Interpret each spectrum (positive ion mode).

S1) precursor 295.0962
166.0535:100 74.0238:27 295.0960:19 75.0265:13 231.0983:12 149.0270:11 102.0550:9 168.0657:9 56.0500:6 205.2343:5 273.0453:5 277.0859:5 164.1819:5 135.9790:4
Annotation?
Tentatively gamma-Glutamyl-methionine sulfoxide, C[S+]([O-])CCC(NC(=O)CCC(N)C(=O)O)C(=O)O (C10H18N2O6S, [M+H]+). (p = 0.53). RT 373 s.
Chance of each structure for C10H18N2O6S [M+H]+: gamma-Glutamyl-methionine sulfoxide, C[S+]([O-])CCC(NC(=O)CCC(N)C(=O)O)C(=O)O 0.53; C[S+]([O-])CCC(NC(=O)C(N)CCC(=O)O)C(=O)O 0.04; other 0.43
Annotated peaks: 56.0500: C3H6N+; 74.0238: C2H4NO2+; 102.0550: C4H8NO2+; 149.0270: C5H9O3S+; 166.0535: C5H12NO3S+; 168.0657: C8H10NO3+; 231.0983: C9H15N2O5+ (CH4OS lost); 277.0859: C10H17N2O5S+ (H2O lost); 295.0960: C10H19N2O6S+ precursor

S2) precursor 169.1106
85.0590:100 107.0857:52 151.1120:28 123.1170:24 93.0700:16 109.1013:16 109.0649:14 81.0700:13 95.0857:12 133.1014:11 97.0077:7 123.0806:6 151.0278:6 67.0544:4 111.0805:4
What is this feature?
The ion at 85.0590 would be the monomer if this is a proton-bound dimer. Small ions: 123.1170 C9H15+, 123.0806 C8H11O+, 109.1013 C8H13+, 109.0649 C7H9O+, 107.0857 C8H11+, 95.0857 C7H11+, 93.0700 C7H9+. RT 375 s.

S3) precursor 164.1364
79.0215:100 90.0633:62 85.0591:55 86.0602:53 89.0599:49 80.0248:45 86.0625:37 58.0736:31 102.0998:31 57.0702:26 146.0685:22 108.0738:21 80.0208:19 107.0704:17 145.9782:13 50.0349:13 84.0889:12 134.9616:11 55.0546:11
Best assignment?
Neutral losses: C4H8 to 108.0738. RT 376 s.

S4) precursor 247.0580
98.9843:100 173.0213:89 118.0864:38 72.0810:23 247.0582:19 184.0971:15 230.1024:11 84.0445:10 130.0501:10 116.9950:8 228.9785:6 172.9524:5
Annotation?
Tentatively glycero-3-phospho-(1'-glycerol), O=P(O)(OCC(O)CO)OCC(O)CO (C6H15O8P, [M+H]+). (p = 0.53). RT 382 s.
Chance of each structure for C6H15O8P [M+H]+: glycero-3-phospho-(1'-glycerol), O=P(O)(OCC(O)CO)OCC(O)CO 0.53; bis(1,3-dihydroxypropan-2-yl) hydrogen phosphate, O=P(O)(OC(CO)CO)OC(CO)CO 0.08; O=P(O)(OCC(O)CO)OC(CO)CO 0.05; other 0.34
Annotated peaks: 98.9843: H4O4P+; 173.0213: C3H10O6P+ (C3H6O2 lost); 247.0582: C6H16O8P+ precursor

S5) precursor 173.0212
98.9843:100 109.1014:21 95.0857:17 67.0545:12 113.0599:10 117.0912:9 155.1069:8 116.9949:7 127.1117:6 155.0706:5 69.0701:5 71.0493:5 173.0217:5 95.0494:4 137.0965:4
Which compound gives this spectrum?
C3H10O6P+; most likely C3H9O6P as [M+H]+. No structure assigned. (p = 0.78). RT 385 s.
Annotated peaks: 98.9843: H4O4P+ (C3H6O2 lost); 116.9949: H6O5P+ (C3H4O lost); 173.0217: C3H10O6P+ precursor

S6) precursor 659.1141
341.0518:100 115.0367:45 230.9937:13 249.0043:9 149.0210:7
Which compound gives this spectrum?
Tentative composition C18H36NaO20S2+. (p = 0.58). RT 386 s.
Annotated peaks: 115.0367: C3H8NaO3+

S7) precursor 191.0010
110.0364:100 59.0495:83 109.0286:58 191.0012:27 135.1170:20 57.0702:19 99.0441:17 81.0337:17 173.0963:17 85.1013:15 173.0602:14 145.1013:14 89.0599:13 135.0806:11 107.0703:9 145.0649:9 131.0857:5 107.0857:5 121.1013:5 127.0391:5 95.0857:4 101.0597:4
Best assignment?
C6H7O5S+; most likely C6H6O5S as [M+H]+. No structure assigned. (p = 0.82). RT 391 s.
Chance of each structure for C6H6O5S [M+H]+: Dobesilic acid, O=S(=O)(O)c1cc(O)ccc1O 0.25; other 0.75
Annotated peaks: 59.0495: C3H7O+; 81.0337: C5H5O+; 99.0441: C5H7O2+ (CO3S lost); 109.0286: C6H5O2+ (H2O3S lost); 110.0364: C6H6O2+•; 127.0391: C6H7O3+ (O2S lost); 191.0012: C6H7O5S+ precursor

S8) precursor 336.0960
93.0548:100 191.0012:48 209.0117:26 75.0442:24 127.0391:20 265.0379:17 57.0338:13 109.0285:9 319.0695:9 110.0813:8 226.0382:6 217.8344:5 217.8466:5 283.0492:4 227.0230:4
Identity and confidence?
[M+NH4]+ of C9H18O10S; a weak lead is O=S(=O)(O)CC1OC(OCC(O)CO)C(O)C(O)C1O or something close to it. (p = 0.68). RT 395 s.
Chance of each structure for C9H18O10S [M+NH4]+: O=S(=O)(O)CC1OC(OCC(O)CO)C(O)C(O)C1O 0.68; O=S(=O)(O)CC1OC(OC(CO)CO)C(O)C(O)C1O 0.09; other 0.23
Annotated peaks: 57.0338: C3H5O+; 75.0442: C3H7O2+; 93.0548: C3H9O3+; 109.0285: C6H5O2+; 127.0391: C6H7O3+; 191.0012: C6H7O5S+; 209.0117: C6H9O6S+; 226.0382: C6H12NO6S+; 227.0230: C6H11O7S+; 265.0379: C9H13O7S+ (H9NO3 lost); 283.0492: C9H15O8S+ (2 H2O + NH3 lost); 319.0695: C9H19O10S+ (NH3 lost)

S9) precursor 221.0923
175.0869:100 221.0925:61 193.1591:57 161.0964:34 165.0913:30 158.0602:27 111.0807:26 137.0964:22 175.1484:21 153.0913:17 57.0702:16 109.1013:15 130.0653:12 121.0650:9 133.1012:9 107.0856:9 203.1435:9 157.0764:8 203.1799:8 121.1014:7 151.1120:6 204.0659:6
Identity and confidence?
C11H13N2O3+; most likely C11H12N2O3 as [M+H]+. No structure assigned. (p = 0.90). RT 399 s.
Chance of each structure for C11H12N2O3 [M+H]+: Oxindolylalanine, NC(CC1C(=O)Nc2ccccc21)C(=O)O 0.47; other 0.53
Annotated peaks: 57.0702: C4H9+; 107.0856: C8H11+; 109.1013: C8H13+; 111.0807: C7H11O+; 121.0650: C8H9O+; 130.0653: C9H8N+ (C2H5NO3 lost); 133.1012: C10H13+ (CN2O3 lost); 137.0964: C9H13O+ (C2N2O2 lost); 153.0913: C9H13O2+ (C2N2O lost); 157.0764: C10H9N2+ (CH2O2 + H2O lost); 158.0602: C10H8NO+ (CH5NO2 lost); 165.0913: C10H13O2+ (CN2O lost); 175.0869: C10H11N2O+ (CH2O2 lost); 204.0659: C11H10NO3+ (NH3 lost); 221.0925: C11H13N2O3+ precursor

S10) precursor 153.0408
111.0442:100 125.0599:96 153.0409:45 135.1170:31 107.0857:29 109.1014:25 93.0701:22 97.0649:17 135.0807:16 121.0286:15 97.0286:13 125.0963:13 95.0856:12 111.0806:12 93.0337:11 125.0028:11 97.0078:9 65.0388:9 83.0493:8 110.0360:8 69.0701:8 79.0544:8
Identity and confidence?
C5H5N4O2+; most likely C5H4N4O2 as [M+H]+. No structure assigned. RT 401 s.

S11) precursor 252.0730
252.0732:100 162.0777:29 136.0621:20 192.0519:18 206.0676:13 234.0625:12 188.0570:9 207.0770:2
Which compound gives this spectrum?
[M+H]+ of C9H9N5O4, probably 2-(9H-purin-6-ylamino)butanedioic acid, O=C(O)CC(Nc1ncnc2[nH]cnc12)C(=O)O. (p = 0.70). RT 401 s.
Chance of each structure for C9H9N5O4 [M+H]+: 2-(9H-purin-6-ylamino)butanedioic acid, O=C(O)CC(Nc1ncnc2[nH]cnc12)C(=O)O 0.70; other 0.30
Annotated peaks: 136.0621: C5H6N5+ protonated adenine; 162.0777: C7H8N5+ (C2H2O4 lost); 188.0570: C8H6N5O+ (CH2O2 + H2O lost); 192.0519: C7H6N5O2+ (*C(Nc1ncnc2[nH]cnc12)C(=O)O); 206.0676: C8H8N5O2+ (CH2O2 lost); 234.0625: C9H8N5O3+ (H2O lost); 252.0732: C9H10N5O4+ precursor

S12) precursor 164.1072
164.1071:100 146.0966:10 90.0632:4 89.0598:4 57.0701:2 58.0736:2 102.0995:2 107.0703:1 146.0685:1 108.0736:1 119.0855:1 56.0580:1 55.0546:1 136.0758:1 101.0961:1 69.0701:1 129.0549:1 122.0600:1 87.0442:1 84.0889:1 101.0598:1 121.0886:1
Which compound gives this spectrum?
C10H14NO+; most likely C10H13NO as [M+H]+. No structure assigned. RT 403 s.

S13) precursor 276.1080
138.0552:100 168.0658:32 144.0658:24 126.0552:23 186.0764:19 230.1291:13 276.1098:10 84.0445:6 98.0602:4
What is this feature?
[M+H-H2O]+ of C11H19NO8, probably N-Acetylmuramic Acid, CC(=O)NC1C(O)OC(CO)C(O)C1OC(C)C(=O)O. (p = 0.76). RT 405 s.
Chance of each structure: N-Acetylmuramic Acid, CC(=O)NC1C(O)OC(CO)C(O)C1OC(C)C(=O)O as [M+H-H2O]+ 0.76; CC(O)=NC1C2OCC(O2)C(O)C1OC(C)C(=O)O as [M+H]+ 0.13; other 0.11
Annotated peaks: 84.0445: C4H6NO+; 98.0602: C5H8NO+; 126.0552: C6H8NO2+; 138.0552: C7H8NO2+; 144.0658: C6H10NO3+; 168.0658: C8H10NO3+; 186.0764: C8H12NO4+ (C3H6O3 lost); 276.1098: C11H18NO7+ precursor

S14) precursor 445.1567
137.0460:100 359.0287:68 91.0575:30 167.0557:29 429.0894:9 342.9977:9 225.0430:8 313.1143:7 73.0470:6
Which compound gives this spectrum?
Reads as siloxane background ion. (p = 0.95). RT 405 s.

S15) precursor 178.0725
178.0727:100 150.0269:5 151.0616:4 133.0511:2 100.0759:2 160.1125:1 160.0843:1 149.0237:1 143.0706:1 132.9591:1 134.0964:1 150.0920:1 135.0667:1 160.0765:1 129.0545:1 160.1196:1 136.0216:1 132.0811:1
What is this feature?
Tentative composition C7H8N5O+. The call may need more than this one scan. RT 406 s.

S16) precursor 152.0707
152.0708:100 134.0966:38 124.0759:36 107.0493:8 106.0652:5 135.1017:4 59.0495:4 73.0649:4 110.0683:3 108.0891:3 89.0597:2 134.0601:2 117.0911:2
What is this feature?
The ion is C8H10NO2+. (p = 1.00). RT 407 s.
Chance of each structure for C8H9NO2 [M+H]+: Acetaminophen, CC(=O)Nc1ccc(O)cc1 0.12; other 0.88
Annotated peaks: 59.0495: C3H7O+ (C5H3NO lost); 106.0652: C7H8N+ (CH2O2 lost); 107.0493: C7H7O+ (CH3NO lost); 124.0759: C7H10NO+ (CO lost); 134.0601: C8H8NO+ (H2O lost); 152.0708: C8H10NO2+ precursor

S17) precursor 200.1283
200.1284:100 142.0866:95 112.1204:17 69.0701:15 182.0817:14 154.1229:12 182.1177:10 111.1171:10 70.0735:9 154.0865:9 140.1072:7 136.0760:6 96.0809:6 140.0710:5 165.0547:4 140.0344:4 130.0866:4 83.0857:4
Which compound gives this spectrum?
Tentatively CC(=O)CC(C)N1CCCC1C(=O)O (C10H17NO3, [M+H]+). (p = 0.54). RT 412 s.
Chance of each structure for C10H17NO3 [M+H]+: CC(=O)CC(C)N1CCCC1C(=O)O 0.54; other 0.46
Annotated peaks: 69.0701: C5H9+; 83.0857: C6H11+; 96.0809: C6H10N+; 111.1171: C8H15+ (C2H3NO3 lost); 130.0866: C6H12NO2+ (C4H6O lost); 136.0760: C8H10NO+ (C2H8O2 lost); 140.0710: C7H10NO2+ (C3H8O lost); 140.1072: C8H14NO+ (C2H4O2 lost); 142.0866: C7H12NO2+ (C3H6O lost); 154.0865: C8H12NO2+ (C2H6O lost); 154.1229: C9H16NO+ (CH2O2 lost); 182.1177: C10H16NO2+ (H2O lost); 200.1284: C10H18NO3+ precursor

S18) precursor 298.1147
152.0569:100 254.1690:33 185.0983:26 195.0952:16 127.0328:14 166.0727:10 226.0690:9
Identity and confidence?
The ion is C11H16N5O5+. This scan alone may not settle the call. (p = 0.98). RT 412 s.
Annotated peaks: 152.0569: C5H6N5O+; 166.0727: C6H8N5O+

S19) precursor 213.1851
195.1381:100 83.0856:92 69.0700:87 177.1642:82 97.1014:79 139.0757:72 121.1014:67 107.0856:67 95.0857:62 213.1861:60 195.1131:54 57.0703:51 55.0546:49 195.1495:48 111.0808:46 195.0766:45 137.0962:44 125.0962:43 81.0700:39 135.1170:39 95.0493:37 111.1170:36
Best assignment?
C13H25O2+; most likely C13H24O2 as [M+H]+. No structure assigned. (p = 0.81). RT 412 s.
Annotated peaks: 55.0546: C4H7+; 57.0703: C4H9+; 69.0700: C5H9+; 81.0700: C6H9+; 83.0856: C6H11+; 95.0493: C6H7O+; 95.0857: C7H11+; 97.1014: C7H13+; 107.0856: C8H11+; 111.0808: C7H11O+; 111.1170: C8H15+; 125.0962: C8H13O+ (C5H12O lost); 135.1170: C10H15+ (C3H10O2 lost); 177.1642: C13H21+ (2 H2O lost); 213.1861: C13H25O2+ precursor

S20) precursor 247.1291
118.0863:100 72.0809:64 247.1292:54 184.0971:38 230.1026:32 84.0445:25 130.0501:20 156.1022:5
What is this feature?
[M+H]+ of C10H18N2O5, probably gamma-glutamylvaline, CC(C)C(NC(=O)CCC(N)C(=O)O)C(=O)O. (p = 0.70). RT 413 s.
Chance of each structure for C10H18N2O5 [M+H]+: gamma-glutamylvaline, CC(C)C(NC(=O)CCC(N)C(=O)O)C(=O)O 0.70; 2-amino-5-[[(1S)-1-carboxybutyl]amino]-5-oxopentanoic acid, CCCC(NC(=O)CCC(N)C(=O)O)C(=O)O 0.04; other 0.26
Annotated peaks: 72.0809: C4H10N+ valine immonium; 84.0445: C4H6NO+; 118.0863: C5H12NO2+ (*NC(C(=O)O)C(C)C); 130.0501: C5H8NO3+ (*C(=O)CCC(N)C(=O)O); 156.1022: C8H14NO2+ (C2H5NO3 lost); 184.0971: C9H14NO3+ (CH5NO2 lost); 230.1026: C10H16NO5+ (NH3 lost); 247.1292: C10H19N2O5+ precursor

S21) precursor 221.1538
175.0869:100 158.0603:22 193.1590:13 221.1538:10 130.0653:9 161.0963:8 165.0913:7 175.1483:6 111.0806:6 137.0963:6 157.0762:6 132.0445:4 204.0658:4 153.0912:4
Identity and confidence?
Tentative composition C14H21O2+. Some main peaks are unassigned, so the spectrum may be mixed. RT 414 s.

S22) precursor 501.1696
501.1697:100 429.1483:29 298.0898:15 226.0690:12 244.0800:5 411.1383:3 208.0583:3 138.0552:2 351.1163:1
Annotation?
[M+Na]+ of C19H30N2O12, probably (NAG)(anNAM)-None, CC(=O)NC1C(OC2C3COC(O3)C(NC(C)=O)C2OC(C)C(=O)O)OC(CO)C(O)C1O. (p = 0.77). RT 416 s.
Chance of each structure for C19H30N2O12 [M+Na]+: (NAG)(anNAM)-None, CC(=O)NC1C(OC2C3COC(O3)C(NC(C)=O)C2OC(C)C(=O)O)OC(CO)C(O)C1O 0.77; other 0.23
Annotated peaks: 138.0552: C7H8NO2+; 208.0583: C8H11NNaO4+; 226.0690: C8H13NNaO5+; 244.0800: C8H15NNaO6+; 298.0898: C11H17NNaO7+; 351.1163: C14H20N2NaO7+; 411.1383: C16H24N2NaO9+ (C3H6O3 lost); 429.1483: C16H26N2NaO10+ (C3H4O2 lost); 501.1697: C19H30N2NaO12+ precursor

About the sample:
Source given for the study: environmental samples
Extract: PPL solid-phase extraction
Method: laboratory 24
Material: algae extract
Study: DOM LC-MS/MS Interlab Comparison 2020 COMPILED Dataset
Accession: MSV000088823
